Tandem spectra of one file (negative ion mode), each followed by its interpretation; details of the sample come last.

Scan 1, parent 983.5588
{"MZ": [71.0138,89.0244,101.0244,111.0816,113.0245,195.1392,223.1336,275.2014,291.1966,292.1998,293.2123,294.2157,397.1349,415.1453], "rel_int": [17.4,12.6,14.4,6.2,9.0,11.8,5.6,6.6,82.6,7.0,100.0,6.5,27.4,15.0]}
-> Small ions: 113.0245 C5H5O3-, 111.0816 C7H11O-, 101.0244 C4H5O3-, 89.0244 C3H5O3-, 71.0138 C3H3O2-. No confident formula. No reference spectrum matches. Collision energy 27.5.

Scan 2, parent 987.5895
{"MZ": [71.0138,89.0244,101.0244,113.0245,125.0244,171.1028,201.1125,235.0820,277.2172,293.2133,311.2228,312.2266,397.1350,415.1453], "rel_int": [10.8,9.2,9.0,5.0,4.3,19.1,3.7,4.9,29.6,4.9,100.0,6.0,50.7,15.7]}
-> Small ions: 171.1028 C9H15O3-, 101.0244 C4H5O3-, 89.0244 C3H5O3-, 71.0138 C3H3O2-. No confident formula. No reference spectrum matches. Collision energy 27.5.

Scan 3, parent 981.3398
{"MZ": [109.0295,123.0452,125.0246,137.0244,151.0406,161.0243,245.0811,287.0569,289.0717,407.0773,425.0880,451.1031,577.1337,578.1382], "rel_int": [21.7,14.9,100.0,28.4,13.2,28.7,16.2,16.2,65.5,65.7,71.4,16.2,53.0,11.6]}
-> Small ions: 137.0244 C7H5O3-, 125.0246 C6H5O3-, 123.0452 C7H7O2-, 109.0295 C6H5O2-. Commonly read as 137.0244 (hydroxybenzoate), though other structures fit. No confident formula. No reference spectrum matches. Collision energy 27.5.

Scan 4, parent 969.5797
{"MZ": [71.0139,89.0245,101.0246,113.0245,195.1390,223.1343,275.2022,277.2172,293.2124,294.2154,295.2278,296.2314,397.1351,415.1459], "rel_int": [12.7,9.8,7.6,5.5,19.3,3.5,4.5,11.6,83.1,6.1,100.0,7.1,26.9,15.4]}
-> Small ions: 113.0245 C5H5O3-, 101.0246 C4H5O3-, 89.0245 C3H5O3-, 71.0139 C3H3O2-. No confident formula. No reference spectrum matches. Collision energy 27.5.

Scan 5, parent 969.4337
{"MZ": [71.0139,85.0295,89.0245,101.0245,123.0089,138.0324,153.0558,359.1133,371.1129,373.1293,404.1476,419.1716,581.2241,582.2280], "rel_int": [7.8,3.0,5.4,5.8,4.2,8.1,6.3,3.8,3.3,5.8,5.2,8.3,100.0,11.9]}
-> Small ions: 153.0558 C8H9O3-, 101.0245 C4H5O3-, 89.0245 C3H5O3-, 71.0139 C3H3O2-. No confident formula. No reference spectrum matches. Collision energy 27.5.

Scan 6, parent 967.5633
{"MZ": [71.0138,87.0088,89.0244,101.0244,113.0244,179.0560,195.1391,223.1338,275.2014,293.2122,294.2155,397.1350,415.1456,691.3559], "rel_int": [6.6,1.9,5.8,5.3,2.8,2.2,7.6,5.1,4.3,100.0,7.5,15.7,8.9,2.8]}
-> Small ions: 101.0244 C4H5O3-, 89.0244 C3H5O3-, 71.0138 C3H3O2-. No confident formula. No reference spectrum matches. Collision energy 27.5.

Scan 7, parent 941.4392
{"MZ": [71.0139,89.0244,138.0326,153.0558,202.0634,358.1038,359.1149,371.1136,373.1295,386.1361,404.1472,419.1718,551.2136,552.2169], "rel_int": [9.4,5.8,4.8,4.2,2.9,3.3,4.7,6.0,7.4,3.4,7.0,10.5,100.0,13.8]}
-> Small ions: 89.0244 C3H5O3-, 71.0139 C3H3O2-. No confident formula. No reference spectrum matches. Collision energy 27.5.

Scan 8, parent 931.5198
{"MZ": [78.9591,96.9697,150.9801,152.9960,153.9997,171.0065,277.2177,431.2205,432.2234], "rel_int": [52.6,6.3,1.9,100.0,1.3,4.0,1.7,34.6,3.5], "ann": ["O3P-","H2O4P-","","C3H6O5P-","","C3H8O6P-","","C21H36O7P-",""]}
-> Best ion formula, uncertain: C47H80O16P-. Collision energy 27.5.

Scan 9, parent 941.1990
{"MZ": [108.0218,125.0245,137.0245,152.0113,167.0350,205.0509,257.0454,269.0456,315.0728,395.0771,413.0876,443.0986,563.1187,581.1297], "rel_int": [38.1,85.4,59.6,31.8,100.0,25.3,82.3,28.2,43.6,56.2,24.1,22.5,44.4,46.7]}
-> Small ions: 137.0245 C7H5O3-, 125.0245 C6H5O3-. Commonly read as 137.0245 (hydroxybenzoate), though other structures fit. No confident formula. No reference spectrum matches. Collision energy 27.5.

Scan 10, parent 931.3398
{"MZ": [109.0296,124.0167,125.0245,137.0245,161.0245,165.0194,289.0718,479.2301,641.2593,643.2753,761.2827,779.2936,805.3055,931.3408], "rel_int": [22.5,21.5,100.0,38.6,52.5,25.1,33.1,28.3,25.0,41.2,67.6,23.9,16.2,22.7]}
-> Small ions: 165.0194 C8H5O4-, 137.0245 C7H5O3-, 125.0245 C6H5O3-, 109.0296 C6H5O2-. Commonly read as 137.0245 (hydroxybenzoate), though other structures fit. No confident formula. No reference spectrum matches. Collision energy 27.5.

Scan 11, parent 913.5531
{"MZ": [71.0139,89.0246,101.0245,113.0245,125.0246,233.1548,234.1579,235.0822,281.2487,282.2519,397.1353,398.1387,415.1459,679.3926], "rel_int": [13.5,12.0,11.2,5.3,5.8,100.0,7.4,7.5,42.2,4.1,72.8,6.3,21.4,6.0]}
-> Small ions: 125.0246 C6H5O3-, 113.0245 C5H5O3-, 101.0245 C4H5O3-, 89.0246 C3H5O3-, 71.0139 C3H3O2-. No confident formula. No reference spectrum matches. Collision energy 27.5.

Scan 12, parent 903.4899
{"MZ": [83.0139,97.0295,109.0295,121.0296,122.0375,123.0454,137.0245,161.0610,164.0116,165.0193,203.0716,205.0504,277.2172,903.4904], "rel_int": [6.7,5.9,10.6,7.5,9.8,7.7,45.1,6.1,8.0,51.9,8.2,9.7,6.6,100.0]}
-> Small ions: 165.0193 C8H5O4-, 137.0245 C7H5O3-, 123.0454 C7H7O2-, 109.0295 C6H5O2-, 97.0295 C5H5O2-, 83.0139 C4H3O2-. Commonly read as 137.0245 (hydroxybenzoate), though other structures fit. No confident formula. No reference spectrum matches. Collision energy 27.5.

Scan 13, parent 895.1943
{"MZ": [151.0038,178.9987,243.0294,255.0301,271.0248,272.0292,283.0613,300.0276,301.0346,311.0562,431.0982,432.1016,463.0883,464.0916], "rel_int": [7.1,3.6,5.6,15.4,33.3,3.4,14.2,65.4,29.7,23.5,33.6,5.0,100.0,13.7], "ann": ["","","","","","","C16H11O5-","C15H8O7-•","","C17H11O6-","C21H19O10-","","C21H19O12-",""]}
-> Best ion formula, uncertain: C42H39O22-. Likely class: Flavonoids. Collision energy 27.5.

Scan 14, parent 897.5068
{"MZ": [71.0139,75.0087,89.0246,101.0245,113.0246,171.1028,199.0979,201.1132,207.1026,225.1134,255.2330,397.1353,415.1457,897.5035], "rel_int": [100.0,9.7,21.1,21.9,12.0,55.3,13.0,15.0,18.9,12.2,78.8,44.6,11.9,9.5], "ann": ["C3H3O2-","C2H3O3-","C3H5O3-","C4H5O3-","C5H5O3-","C9H15O3-","C10H15O4-","C10H17O4-","C12H15O3-","C12H17O4-","C16H31O2-","C15H25O12-","C15H27O13-","precursor"]}
-> C43H77O19-; most likely C43H78O19 as [M-H]-. No structure assigned. Collision energy 27.5.

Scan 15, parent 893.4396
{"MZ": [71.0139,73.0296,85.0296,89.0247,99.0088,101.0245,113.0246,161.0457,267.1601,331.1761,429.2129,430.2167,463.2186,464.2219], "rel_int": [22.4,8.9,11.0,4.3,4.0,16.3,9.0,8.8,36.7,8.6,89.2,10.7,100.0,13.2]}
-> Small ions: 161.0457 C6H9O5-, 113.0246 C5H5O3-, 101.0245 C4H5O3-, 85.0296 C4H5O2-, 73.0296 C3H5O2-, 71.0139 C3H3O2-. No confident formula. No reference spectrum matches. Collision energy 27.5.

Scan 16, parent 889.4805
{"MZ": [61.9883,71.0138,89.0245,101.0246,113.0244,116.9284,125.0243,171.1027,209.1181,277.2171,281.2484,379.1253,397.1349,415.1472], "rel_int": [14.0,23.0,18.5,18.2,12.6,9.5,10.0,100.0,39.6,80.7,18.8,20.3,65.5,11.8], "ann": ["","C3H3O2-","C3H5O3-","C4H5O3-","C5H5O3-","","C6H5O3-","C9H15O3-","C12H17O3-","C18H29O2-","C18H33O2-","C15H23O11-","C15H25O12-","C15H27O13-"]}
-> Best ion formula, uncertain: C44H73O18-. Collision energy 27.5.

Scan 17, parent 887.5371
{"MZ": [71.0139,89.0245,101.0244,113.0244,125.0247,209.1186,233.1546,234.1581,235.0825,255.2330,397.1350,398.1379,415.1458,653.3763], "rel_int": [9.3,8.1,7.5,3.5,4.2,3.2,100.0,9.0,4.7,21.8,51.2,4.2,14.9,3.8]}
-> Small ions: 101.0244 C4H5O3-, 89.0245 C3H5O3-, 71.0139 C3H3O2-. No confident formula. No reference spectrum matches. Collision energy 27.5.

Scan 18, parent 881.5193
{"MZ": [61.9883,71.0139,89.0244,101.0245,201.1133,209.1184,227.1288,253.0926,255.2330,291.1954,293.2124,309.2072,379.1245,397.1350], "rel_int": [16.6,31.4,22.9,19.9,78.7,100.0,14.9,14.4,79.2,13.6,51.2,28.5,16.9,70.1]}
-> Small ions: 101.0245 C4H5O3-, 89.0244 C3H5O3-, 71.0139 C3H3O2-. Commonly read as 89.0244 (lactate), though other structures fit. No confident formula. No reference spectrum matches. Collision energy 27.5.

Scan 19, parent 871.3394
{"MZ": [61.9884,137.0245,165.0193,166.0267,179.0350,180.0428,181.0507,194.0583,195.0662,210.0534,225.0768,389.1607,567.2242,597.2344], "rel_int": [5.0,22.7,100.0,8.9,17.4,51.2,25.7,5.6,57.9,9.9,43.1,15.4,8.2,8.1], "ann": ["","C7H5O3-","C8H5O4-","","C9H7O4-","C9H8O4-•","C9H9O4-","","C10H11O4-","","C11H13O5-","C21H25O7-","C31H35O10-","C32H37O11-"]}
-> C44H55O18-; most likely C44H56O18 as [M-H]-. No structure assigned. Collision energy 27.5.

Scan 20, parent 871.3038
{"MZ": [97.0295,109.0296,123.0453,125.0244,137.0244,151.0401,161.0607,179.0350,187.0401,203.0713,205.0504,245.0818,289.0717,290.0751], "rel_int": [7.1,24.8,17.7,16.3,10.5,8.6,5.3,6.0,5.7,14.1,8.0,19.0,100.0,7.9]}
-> Small ions: 151.0401 C8H7O3-, 137.0244 C7H5O3-, 125.0244 C6H5O3-, 123.0453 C7H7O2-, 109.0296 C6H5O2-, 97.0295 C5H5O2-. No confident formula. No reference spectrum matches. Collision energy 27.5.

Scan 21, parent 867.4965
{"MZ": [61.9883,69.9828,71.0139,89.0246,101.0246,113.0246,125.0247,171.1028,235.0826,255.2330,295.2283,379.1248,397.1354,415.1440], "rel_int": [21.3,10.6,16.3,18.0,13.7,9.6,10.5,100.0,7.2,64.6,10.9,21.4,45.7,8.1], "ann": ["","","C3H3O2-","C3H5O3-","C4H5O3-","C5H5O3-","C6H5O3-","C9H15O3-","C9H15O7-","C16H31O2-","C18H31O3-","C15H23O11-","C15H25O12-",""]}
-> Best ion formula, uncertain: C42H75O18-. Collision energy 27.5.

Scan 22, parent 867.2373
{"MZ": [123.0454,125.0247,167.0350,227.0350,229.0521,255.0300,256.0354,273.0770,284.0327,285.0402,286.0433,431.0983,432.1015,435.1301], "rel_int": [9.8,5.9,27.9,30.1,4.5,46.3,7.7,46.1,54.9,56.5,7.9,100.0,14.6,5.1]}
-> Small ions: 125.0247 C6H5O3-, 123.0454 C7H7O2-. No confident formula. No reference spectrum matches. Collision energy 27.5.

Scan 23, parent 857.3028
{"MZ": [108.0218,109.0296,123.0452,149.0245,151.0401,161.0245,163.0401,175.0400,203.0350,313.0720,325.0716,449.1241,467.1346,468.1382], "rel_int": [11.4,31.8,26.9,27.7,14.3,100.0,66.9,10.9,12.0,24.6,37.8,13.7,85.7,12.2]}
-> Small ions: 151.0401 C8H7O3-, 149.0245 C8H5O3-, 123.0452 C7H7O2-, 109.0296 C6H5O2-. No confident formula. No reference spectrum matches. Collision energy 27.5.

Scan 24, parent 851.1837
{"MZ": [83.0139,125.0245,137.0244,151.0398,161.0244,165.0193,167.0346,269.0450,298.0479,299.0557,617.1287,713.1478,833.1701,851.1824], "rel_int": [26.6,100.0,40.2,24.8,21.8,33.5,40.8,25.9,21.9,27.4,30.3,45.6,30.7,55.5], "ann": ["C4H3O2-","C6H5O3-","C7H5O3-","C8H7O3-","C9H5O3-","C8H5O4-","C8H7O4-","","","","","","","precursor"]}
-> C44H35O18-; most likely C44H36O18 as [M-H]-. No structure assigned. Collision energy 27.5.

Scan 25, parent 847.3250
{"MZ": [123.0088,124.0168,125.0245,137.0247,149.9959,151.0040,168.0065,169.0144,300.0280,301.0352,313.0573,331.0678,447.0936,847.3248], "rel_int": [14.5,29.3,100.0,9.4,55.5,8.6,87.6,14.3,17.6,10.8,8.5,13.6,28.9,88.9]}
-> Small ions: 125.0245 C6H5O3-. No confident formula. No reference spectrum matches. Collision energy 27.5.

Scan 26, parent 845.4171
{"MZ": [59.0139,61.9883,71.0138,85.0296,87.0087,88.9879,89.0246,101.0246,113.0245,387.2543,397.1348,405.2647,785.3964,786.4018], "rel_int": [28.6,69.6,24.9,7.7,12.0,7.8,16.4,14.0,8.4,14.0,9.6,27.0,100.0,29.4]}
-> Neutral losses: C2H4O2 to 785.3964. Small ions: 113.0245 C5H5O3-, 101.0246 C4H5O3-, 89.0246 C3H5O3-, 87.0087 C3H3O3-, 85.0296 C4H5O2-, 71.0138 C3H3O2-, 59.0139 C2H3O2-. Commonly read as 89.0246 (lactate), though other structures fit. No confident formula. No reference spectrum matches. Collision energy 27.5.

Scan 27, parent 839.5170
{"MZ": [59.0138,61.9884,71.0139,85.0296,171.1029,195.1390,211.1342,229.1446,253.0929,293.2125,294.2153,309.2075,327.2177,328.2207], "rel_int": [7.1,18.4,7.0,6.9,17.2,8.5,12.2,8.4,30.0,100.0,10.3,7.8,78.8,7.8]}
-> Small ions: 171.1029 C9H15O3-, 85.0296 C4H5O2-, 71.0139 C3H3O2-, 59.0138 C2H3O2-. No confident formula. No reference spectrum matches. Collision energy 27.5.

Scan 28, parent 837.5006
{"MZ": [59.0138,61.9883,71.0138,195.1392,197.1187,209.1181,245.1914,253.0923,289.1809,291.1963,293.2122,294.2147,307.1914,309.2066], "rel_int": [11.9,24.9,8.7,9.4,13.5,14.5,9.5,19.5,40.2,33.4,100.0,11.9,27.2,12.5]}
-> Small ions: 71.0138 C3H3O2-, 59.0138 C2H3O2-. No confident formula. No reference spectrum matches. Collision energy 27.5.

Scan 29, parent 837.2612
{"MZ": [61.9883,88.9881,109.0295,121.0297,209.0982,271.0247,319.0972,469.1295,470.1378,484.1525,513.1199,528.1424,529.1490,837.2609], "rel_int": [18.4,6.7,8.6,10.3,5.5,9.0,10.5,20.0,5.7,8.4,8.2,31.0,17.2,100.0], "ann": ["","C2HO4-","C6H5O2-","C7H5O2-","C15H13O-","","","C28H21O7-","C28H22O7-•","","C29H21O9-","C30H24O9-•","","precursor"]}
-> Best ion formula, uncertain: C42H45O18-. Collision energy 27.5.

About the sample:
Study organism: Laurus nobilis
Mass spectrometer: Q Exactive
Study: Reference metabolome of Laurus nobilis, several tissues, redundant spectra removed
